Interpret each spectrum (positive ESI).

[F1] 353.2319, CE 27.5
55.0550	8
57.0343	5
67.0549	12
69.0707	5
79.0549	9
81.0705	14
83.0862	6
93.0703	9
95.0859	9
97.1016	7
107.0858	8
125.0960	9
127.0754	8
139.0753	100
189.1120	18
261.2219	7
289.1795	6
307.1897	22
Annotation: C20H33O5+; most likely C20H32O5 as [M+H]+. No structure assigned.
Peak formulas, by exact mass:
- 55.0550: C4H7+
- 57.0343: C3H5O+
- 67.0549: C5H7+
- 69.0707: C5H9+
- 79.0549: C6H7+
- 81.0705: C6H9+
- 83.0862: C6H11+
- 93.0703: C7H9+
- 95.0859: C7H11+
- 97.1016: C7H13+
- 107.0858: C8H11+
- 125.0960: C8H13O+
- 127.0754: C7H11O2+
- 139.0753: C8H11O2+
- 189.1120: C9H17O4+ (C11H16O lost)
- 261.2219: C18H29O+ (C2H4O4 lost)
- 289.1795: C18H25O3+ (C2H8O2 lost)

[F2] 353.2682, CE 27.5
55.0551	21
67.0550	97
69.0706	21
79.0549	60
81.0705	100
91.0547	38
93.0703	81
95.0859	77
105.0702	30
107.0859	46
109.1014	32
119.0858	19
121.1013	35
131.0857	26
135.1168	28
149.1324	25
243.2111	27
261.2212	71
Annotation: Tentatively the lipid MG 18:3 (C21H36O4, [M+H]+).
Peak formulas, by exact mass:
- 55.0551: C4H7+
- 67.0550: C5H7+
- 69.0706: C5H9+
- 79.0549: C6H7+
- 81.0705: C6H9+
- 91.0547: C7H7+
- 93.0703: C7H9+
- 95.0859: C7H11+
- 105.0702: C8H9+
- 107.0859: C8H11+
- 109.1014: C8H13+
- 119.0858: C9H11+
- 121.1013: C9H13+
- 131.0857: C10H11+
- 135.1168: C10H15+
- 149.1324: C11H17+
- 243.2111: C18H27+ (C3H10O4 lost)
- 261.2212: C18H29O+ (C3H8O3 lost)

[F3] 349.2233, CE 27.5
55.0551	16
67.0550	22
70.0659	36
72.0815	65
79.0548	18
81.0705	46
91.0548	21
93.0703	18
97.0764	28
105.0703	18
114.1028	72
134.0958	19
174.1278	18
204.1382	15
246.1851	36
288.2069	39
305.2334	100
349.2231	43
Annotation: Neutral losses: CO2 to 305.2334. Small ions: 174.1278 C12H16N+, 114.1028 C5H12N3+, 105.0703 C8H9+, 97.0764 C5H9N2+, 93.0703 C7H9+, 91.0548 C7H7+, 79.0548 C6H7+. Possible markers: 91.0548 (benzyl or tropylium). No confident formula. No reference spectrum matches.

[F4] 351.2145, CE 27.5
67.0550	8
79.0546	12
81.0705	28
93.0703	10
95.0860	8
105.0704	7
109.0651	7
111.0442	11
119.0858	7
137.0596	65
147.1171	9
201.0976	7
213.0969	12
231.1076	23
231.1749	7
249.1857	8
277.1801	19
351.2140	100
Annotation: Small ions: 147.1171 C11H15+, 119.0858 C9H11+, 111.0442 C6H7O2+, 109.0651 C7H9O+, 105.0704 C8H9+, 95.0860 C7H11+, 93.0703 C7H9+, 81.0705 C6H9+, 79.0546 C6H7+. No confident formula. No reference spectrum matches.

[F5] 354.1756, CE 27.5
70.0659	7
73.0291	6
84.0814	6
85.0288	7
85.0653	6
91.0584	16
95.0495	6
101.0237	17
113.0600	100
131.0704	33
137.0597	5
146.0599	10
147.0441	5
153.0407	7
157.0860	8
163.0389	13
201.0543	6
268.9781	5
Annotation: C14H28NO9+; most likely C14H24O9 as [M+NH4]+. No structure assigned.
Peak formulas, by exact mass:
- 73.0291: C3H5O2+
- 85.0288: C4H5O2+
- 85.0653: C5H9O+
- 95.0495: C6H7O+
- 101.0237: C4H5O3+
- 113.0600: C6H9O2+
- 131.0704: C6H11O3+
- 137.0597: C8H9O2+
- 147.0441: C9H7O2+
- 153.0407: C4H9O6+
- 157.0860: C8H13O3+ (C6H15NO6 lost)
- 163.0389: C9H7O3+ (C5H21NO6 lost)

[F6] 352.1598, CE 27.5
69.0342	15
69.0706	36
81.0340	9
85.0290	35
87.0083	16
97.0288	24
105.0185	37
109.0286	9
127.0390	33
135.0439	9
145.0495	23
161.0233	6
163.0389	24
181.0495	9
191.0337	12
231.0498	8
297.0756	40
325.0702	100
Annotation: Small ions: 127.0390 C6H7O3+, 109.0286 C6H5O2+, 105.0185 C3H5O4+, 97.0288 C5H5O2+, 87.0083 C3H3O3+, 85.0290 C4H5O2+, 81.0340 C5H5O+. No confident formula. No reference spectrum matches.

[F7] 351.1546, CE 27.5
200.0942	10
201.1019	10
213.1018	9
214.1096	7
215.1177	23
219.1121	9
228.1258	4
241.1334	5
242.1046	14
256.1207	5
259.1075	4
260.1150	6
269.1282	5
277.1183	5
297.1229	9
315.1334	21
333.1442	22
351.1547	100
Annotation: C17H23N2O6+; most likely C17H22N2O6 as [M+H]+. No structure assigned.
Peak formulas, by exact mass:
- 200.0942: C12H12N2O+•
- 201.1019: C12H13N2O+ (C5H10O5 lost)
- 213.1018: C13H13N2O+ (C4H10O5 lost)
- 214.1096: C13H14N2O+•
- 215.1177: C13H15N2O+ (C4H8O5 lost)
- 228.1258: C14H16N2O+•
- 241.1334: C15H17N2O+ (C2H6O5 lost)
- 242.1046: C14H14N2O2+•
- 256.1207: C15H16N2O2+•
- 259.1075: C14H15N2O3+ (C3H8O3 lost)
- 269.1282: C16H17N2O2+ (CH6O4 lost)
- 277.1183: C14H17N2O4+ (C3H6O2 lost)
- 333.1442: C17H21N2O5+ (H2O lost)
- 351.1547: C17H23N2O6+ precursor

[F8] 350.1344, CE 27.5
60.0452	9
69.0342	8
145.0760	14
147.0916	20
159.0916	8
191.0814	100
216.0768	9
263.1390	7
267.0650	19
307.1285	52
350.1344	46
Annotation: C16H20N3O6+; most likely C16H19N3O6 as [M+H]+. No structure assigned.
Peak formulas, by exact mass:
- 60.0452: C2H6NO+
- 69.0342: C4H5O+
- 145.0760: C9H9N2+
- 147.0916: C9H11N2+
- 159.0916: C10H11N2+ (C6H9NO6 lost)
- 191.0814: C10H11N2O2+ (C6H9NO4 lost)
- 216.0768: C11H10N3O2+ (C5H10O4 lost)
- 263.1390: C14H19N2O3+ (C2HNO3 lost)
- 307.1285: C15H19N2O5+ (HNCO lost)
- 350.1344: C16H20N3O6+ precursor

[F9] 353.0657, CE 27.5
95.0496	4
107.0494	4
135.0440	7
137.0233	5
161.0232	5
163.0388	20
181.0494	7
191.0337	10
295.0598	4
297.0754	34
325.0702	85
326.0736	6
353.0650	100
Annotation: Best ion formula, uncertain: C19H13O7+.

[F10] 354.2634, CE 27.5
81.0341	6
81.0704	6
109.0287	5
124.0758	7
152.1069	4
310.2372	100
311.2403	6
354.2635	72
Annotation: Ion formula C20H36NO4+; adduct and structure open.

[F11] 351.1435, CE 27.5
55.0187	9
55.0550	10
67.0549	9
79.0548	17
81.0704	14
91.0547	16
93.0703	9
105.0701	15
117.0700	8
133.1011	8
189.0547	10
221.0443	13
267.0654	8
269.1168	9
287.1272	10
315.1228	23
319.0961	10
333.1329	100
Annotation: C18H23O7+; most likely C18H22O7 as [M+H]+. No structure assigned.
Peak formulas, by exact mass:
- 55.0187: C3H3O+
- 55.0550: C4H7+
- 67.0549: C5H7+
- 79.0548: C6H7+
- 81.0704: C6H9+
- 91.0547: C7H7+
- 93.0703: C7H9+
- 105.0701: C8H9+
- 117.0700: C9H9+
- 133.1011: C10H13+
- 189.0547: C11H9O3+ (C7H14O4 lost)
- 221.0443: C11H9O5+ (C7H14O2 lost)
- 267.0654: C16H11O4+ (C2H12O3 lost)
- 269.1168: C17H17O3+ (CH6O4 lost)
- 315.1228: C18H19O5+ (2 H2O lost)

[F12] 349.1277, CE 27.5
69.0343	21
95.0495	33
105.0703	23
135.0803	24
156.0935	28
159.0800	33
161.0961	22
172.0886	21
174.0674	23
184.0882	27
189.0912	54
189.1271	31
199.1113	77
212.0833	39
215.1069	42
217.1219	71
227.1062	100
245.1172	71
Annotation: Small ions: 161.0961 C11H13O+, 135.0803 C9H11O+, 105.0703 C8H9+, 95.0495 C6H7O+. No confident formula. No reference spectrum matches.

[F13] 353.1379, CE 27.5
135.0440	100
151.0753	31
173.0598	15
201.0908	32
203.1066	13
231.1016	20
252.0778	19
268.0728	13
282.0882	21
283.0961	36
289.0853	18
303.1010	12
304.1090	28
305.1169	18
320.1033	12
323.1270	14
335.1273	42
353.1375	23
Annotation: Tentatively Planinin, COc1ccc(C2OCC3C(c4ccc5c(c4)OCO5)OCC23)cc1OC or a related isomer (C21H22O6, [M+H-H2O]+).
Peak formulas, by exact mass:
- 135.0440: C8H7O2+
- 151.0753: C9H11O2+
- 173.0598: C11H9O2+ (C10H12O3 lost)
- 201.0908: C13H13O2+ (C8H8O3 lost)
- 203.1066: C13H15O2+ (C8H6O3 lost)
- 231.1016: C14H15O3+ (C7H6O2 lost)
- 252.0778: C16H12O3+•
- 268.0728: C16H12O4+•
- 283.0961: C17H15O4+ (C4H6O lost)
- 304.1090: C20H16O3+•
- 305.1169: C20H17O3+ (CH4O2 lost)
- 353.1375: C21H21O5+ precursor
Structure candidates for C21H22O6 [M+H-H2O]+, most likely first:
- 0.40 Planinin, COc1ccc(C2OCC3C(c4ccc5c(c4)OCO5)OCC23)cc1OC
- 0.60 none of these

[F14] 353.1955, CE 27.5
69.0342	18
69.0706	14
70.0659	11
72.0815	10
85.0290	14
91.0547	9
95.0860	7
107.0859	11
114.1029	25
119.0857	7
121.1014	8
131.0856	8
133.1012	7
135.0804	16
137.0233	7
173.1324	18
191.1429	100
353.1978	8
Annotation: Neutral losses: C6H10O5 to 191.1429, C6H12O6 to 173.1324. Small ions: 173.1324 C13H17+, 137.0233 C7H5O3+, 135.0804 C9H11O+, 133.1012 C10H13+, 131.0856 C10H11+, 121.1014 C9H13+, 119.0857 C9H11+, 114.1029 C5H12N3+, 107.0859 C8H11+, 95.0860 C7H11+, 91.0547 C7H7+, 85.0290 C4H5O2+. No confident formula. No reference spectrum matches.

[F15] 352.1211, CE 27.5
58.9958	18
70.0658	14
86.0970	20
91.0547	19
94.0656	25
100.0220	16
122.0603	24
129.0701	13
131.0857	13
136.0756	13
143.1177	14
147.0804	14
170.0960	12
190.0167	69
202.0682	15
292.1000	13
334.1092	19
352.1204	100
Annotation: Best ion formula, uncertain: C17H22NO5S+.
Peak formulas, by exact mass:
- 58.9958: C2H3S+
- 70.0658: C4H8N+
- 86.0970: C5H12N+
- 91.0547: C7H7+
- 94.0656: C6H8N+
- 100.0220: C4H6NS+
- 122.0603: C7H8NO+
- 129.0701: C10H9+
- 131.0857: C10H11+
- 136.0756: C8H10NO+
- 147.0804: C10H11O+
- 170.0960: C12H12N+ (C5H10O5S lost)
- 190.0167: C6H8NO4S+ (C11H14O lost)
- 202.0682: C12H12NS+ (C5H10O5 lost)
- 292.1000: C15H18NO3S+ (C2H4O2 lost)
- 352.1204: C17H22NO5S+ precursor

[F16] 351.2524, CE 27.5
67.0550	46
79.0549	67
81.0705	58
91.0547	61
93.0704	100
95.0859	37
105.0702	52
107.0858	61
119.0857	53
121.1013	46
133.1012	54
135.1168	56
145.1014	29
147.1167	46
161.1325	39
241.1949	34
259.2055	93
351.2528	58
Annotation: C21H35O4+; most likely C21H34O4 as [M+H]+. No structure assigned.
Peak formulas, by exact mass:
- 67.0550: C5H7+
- 79.0549: C6H7+
- 81.0705: C6H9+
- 91.0547: C7H7+
- 93.0704: C7H9+
- 95.0859: C7H11+
- 105.0702: C8H9+
- 107.0858: C8H11+
- 119.0857: C9H11+
- 121.1013: C9H13+
- 133.1012: C10H13+
- 135.1168: C10H15+
- 145.1014: C11H13+
- 147.1167: C11H15+
- 161.1325: C12H17+ (C9H18O4 lost)
- 241.1949: C18H25+ (C3H10O4 lost)
- 259.2055: C18H27O+ (C3H8O3 lost)
- 351.2528: C21H35O4+ precursor

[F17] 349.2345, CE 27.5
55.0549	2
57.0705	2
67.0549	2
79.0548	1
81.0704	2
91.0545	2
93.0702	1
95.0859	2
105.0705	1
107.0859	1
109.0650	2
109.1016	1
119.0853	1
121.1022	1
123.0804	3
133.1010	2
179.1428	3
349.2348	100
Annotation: Best ion formula, uncertain: C19H34NaO4+.
Peak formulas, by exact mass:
- 55.0549: C4H7+
- 57.0705: C4H9+
- 67.0549: C5H7+
- 79.0548: C6H7+
- 81.0704: C6H9+
- 91.0545: C7H7+
- 93.0702: C7H9+
- 95.0859: C7H11+
- 105.0705: C8H9+
- 107.0859: C8H11+
- 109.0650: C7H9O+
- 109.1016: C8H13+
- 119.0853: C9H11+
- 121.1022: C9H13+
- 123.0804: C8H11O+
- 133.1010: C10H13+
- 179.1428: C12H19O+ (C7H15NaO3 lost)
- 349.2348: C19H34NaO4+ precursor

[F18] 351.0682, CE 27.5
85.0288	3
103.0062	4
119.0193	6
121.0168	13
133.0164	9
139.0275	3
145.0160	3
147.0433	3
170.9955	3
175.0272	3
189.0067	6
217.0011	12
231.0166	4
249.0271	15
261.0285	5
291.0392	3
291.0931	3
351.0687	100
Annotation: Small ions: 85.0288 C4H5O2+. No confident formula. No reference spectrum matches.

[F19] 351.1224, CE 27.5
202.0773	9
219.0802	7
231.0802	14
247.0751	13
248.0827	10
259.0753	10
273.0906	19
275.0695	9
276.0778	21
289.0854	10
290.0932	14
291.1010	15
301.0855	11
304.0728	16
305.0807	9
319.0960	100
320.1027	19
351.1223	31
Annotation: Ion formula C21H19O5+; adduct and structure open.

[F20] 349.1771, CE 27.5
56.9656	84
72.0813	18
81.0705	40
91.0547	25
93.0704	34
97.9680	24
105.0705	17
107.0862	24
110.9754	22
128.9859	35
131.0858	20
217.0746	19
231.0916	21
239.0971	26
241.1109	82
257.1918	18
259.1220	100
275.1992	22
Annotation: Small ions: 131.0858 C10H11+, 107.0862 C8H11+, 105.0705 C8H9+, 93.0704 C7H9+, 91.0547 C7H7+, 81.0705 C6H9+, 72.0813 C4H10N+. Possible markers: 91.0547 (benzyl or tropylium). No confident formula. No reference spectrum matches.

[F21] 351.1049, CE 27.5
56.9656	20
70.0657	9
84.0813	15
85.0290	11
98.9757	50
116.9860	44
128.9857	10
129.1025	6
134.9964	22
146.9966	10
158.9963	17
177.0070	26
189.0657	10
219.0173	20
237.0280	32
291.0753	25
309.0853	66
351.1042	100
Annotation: Small ions: 129.1025 C6H13N2O+, 85.0290 C4H5O2+, 84.0813 C5H10N+, 70.0657 C4H8N+. Possible markers: 84.0813 (lysine or pipecolate immonium). No confident formula. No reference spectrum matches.

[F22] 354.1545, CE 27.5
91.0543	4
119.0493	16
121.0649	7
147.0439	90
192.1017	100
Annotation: Best ion formula, uncertain: C17H24NO7+.
Peak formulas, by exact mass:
- 91.0543: C7H7+
- 119.0493: C8H7O+
- 121.0649: C8H9O+
- 147.0439: C9H7O2+
- 192.1017: C11H14NO2+ (C6H10O5 lost)

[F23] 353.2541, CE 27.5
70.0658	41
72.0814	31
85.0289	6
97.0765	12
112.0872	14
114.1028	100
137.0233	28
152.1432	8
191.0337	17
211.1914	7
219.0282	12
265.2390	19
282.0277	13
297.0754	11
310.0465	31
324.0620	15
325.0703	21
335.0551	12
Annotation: Small ions: 152.1432 C10H18N+, 137.0233 C7H5O3+, 114.1028 C5H12N3+, 112.0872 C5H10N3+, 97.0765 C5H9N2+, 85.0289 C4H5O2+. No confident formula. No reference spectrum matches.

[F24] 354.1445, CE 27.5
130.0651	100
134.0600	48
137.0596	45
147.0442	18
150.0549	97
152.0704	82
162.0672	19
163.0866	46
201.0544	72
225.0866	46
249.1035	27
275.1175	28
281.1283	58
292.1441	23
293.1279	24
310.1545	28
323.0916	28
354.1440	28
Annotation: C19H20N3O4+; most likely C19H19N3O4 as [M+H]+. No structure assigned.
Peak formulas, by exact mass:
- 130.0651: C9H8N+
- 134.0600: C8H8NO+
- 137.0596: C8H9O2+
- 147.0442: C9H7O2+
- 150.0549: C8H8NO2+
- 152.0704: C8H10NO2+
- 162.0672: C8H8N3O+ (C11H12O3 lost)
- 163.0866: C9H11N2O+ (C10H9NO3 lost)
- 201.0544: C12H9O3+ (C7H11N3O lost)
- 225.0866: C10H13N2O4+ (C9H7N lost)
- 249.1035: C16H13N2O+ (C3H7NO3 lost)
- 275.1175: C18H15N2O+ (CH5NO3 lost)
- 281.1283: C17H17N2O2+ (C2H3NO2 lost)
- 292.1441: C18H18N3O+ (CH2O3 lost)
- 354.1440: C19H20N3O4+ precursor
Structure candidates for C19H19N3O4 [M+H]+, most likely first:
- 0.44 Cc1ncc(CO)c(C2NC(C(=O)O)Cc3c2[nH]c2ccccc32)c1O
- 0.05 Cc1ncc(CO)c(C=NC(Cc2c[nH]c3ccccc23)C(=O)O)c1O
- 0.51 none of these

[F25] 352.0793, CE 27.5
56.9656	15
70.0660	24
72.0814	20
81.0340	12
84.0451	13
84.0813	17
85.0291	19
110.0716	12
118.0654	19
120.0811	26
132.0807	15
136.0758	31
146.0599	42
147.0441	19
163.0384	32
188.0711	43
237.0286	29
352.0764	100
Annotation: Small ions: 146.0599 C9H8NO+, 136.0758 C8H10NO+, 132.0807 C9H10N+, 120.0811 C8H10N+, 118.0654 C8H8N+, 110.0716 C5H8N3+, 84.0813 C5H10N+, 81.0340 C5H5O+. Possible markers: 136.0758 (tyrosine immonium), 120.0811 (phenylalanine immonium), 110.0716 (histidine immonium). No confident formula. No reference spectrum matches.

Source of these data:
Organism listed for the study: Passiflora edulis
Instrument: Q Exactive
Project: Reference metabolome of Passiflora edulis, several tissues, redundant spectra removed
